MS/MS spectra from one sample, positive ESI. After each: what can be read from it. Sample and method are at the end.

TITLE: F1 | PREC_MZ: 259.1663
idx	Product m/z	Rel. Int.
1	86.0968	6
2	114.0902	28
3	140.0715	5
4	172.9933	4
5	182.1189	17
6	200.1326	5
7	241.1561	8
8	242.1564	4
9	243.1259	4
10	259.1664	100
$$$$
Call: C12H23N2O4+; most likely C12H22N2O4 as [M+H]+. No structure assigned. It comes off at 0.7 min.

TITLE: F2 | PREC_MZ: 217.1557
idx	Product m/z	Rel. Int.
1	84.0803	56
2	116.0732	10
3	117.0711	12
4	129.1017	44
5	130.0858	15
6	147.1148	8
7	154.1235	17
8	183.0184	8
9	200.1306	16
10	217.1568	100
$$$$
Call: Low-mass fragments fit 154.1235 C9H16NO+. No confident formula. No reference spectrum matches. It comes off at 0.7 min.

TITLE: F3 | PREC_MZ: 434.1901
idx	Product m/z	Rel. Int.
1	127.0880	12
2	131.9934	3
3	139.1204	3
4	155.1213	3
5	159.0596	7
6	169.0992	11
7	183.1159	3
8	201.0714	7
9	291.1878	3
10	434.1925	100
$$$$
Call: No confident formula. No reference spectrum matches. It comes off at 0.7 min.

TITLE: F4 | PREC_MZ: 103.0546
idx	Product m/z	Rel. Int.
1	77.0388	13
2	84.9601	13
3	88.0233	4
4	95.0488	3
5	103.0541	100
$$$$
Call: Ion formula probably C8H7+. This scan alone may not settle the call. It comes off at 1.0 min.

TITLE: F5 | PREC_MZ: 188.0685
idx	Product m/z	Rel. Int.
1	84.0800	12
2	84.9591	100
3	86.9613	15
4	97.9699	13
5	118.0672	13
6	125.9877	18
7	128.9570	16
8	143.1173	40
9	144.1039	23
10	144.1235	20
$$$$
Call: Ion formula probably C9H11NNaO2+. This ion alone may not settle the call. Much of the strong signal is not assigned to this ion. It comes off at 1.2 min.

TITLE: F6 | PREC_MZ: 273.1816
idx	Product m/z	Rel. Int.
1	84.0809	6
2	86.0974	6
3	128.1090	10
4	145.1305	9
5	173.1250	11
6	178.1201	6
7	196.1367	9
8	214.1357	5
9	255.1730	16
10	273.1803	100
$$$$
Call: Low-mass fragments fit 84.0809 C5H10N+. No confident formula. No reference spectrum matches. It comes off at 1.5 min.

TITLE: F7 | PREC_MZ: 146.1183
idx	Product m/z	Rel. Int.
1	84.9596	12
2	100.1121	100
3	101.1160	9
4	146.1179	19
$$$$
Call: Precursor loses CH2O2 to 100.1121. Low-mass fragments fit 100.1121 C6H14N+. Ranked ion formulas (unconfirmed): C7H16NO2+ (38% of fragment height). The first would be C7H15NO2 as [M+H]+. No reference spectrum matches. It comes off at 1.7 min.

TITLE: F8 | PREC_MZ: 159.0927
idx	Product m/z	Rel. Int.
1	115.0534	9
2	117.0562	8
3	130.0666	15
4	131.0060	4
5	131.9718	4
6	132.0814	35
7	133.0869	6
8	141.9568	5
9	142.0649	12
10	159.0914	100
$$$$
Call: Composition C10H11N2+; not identified further. This scan alone may not settle the call. It comes off at 2.5 min.

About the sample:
Source: Homo sapiens
Mass spectrometer: maXis
Material: stool
Extract: 90% ethanol
Cesarean delivery: No
Clinical group: rotavirus vaccine non-responder
Treatment: antibiotic use: <1 month
Study: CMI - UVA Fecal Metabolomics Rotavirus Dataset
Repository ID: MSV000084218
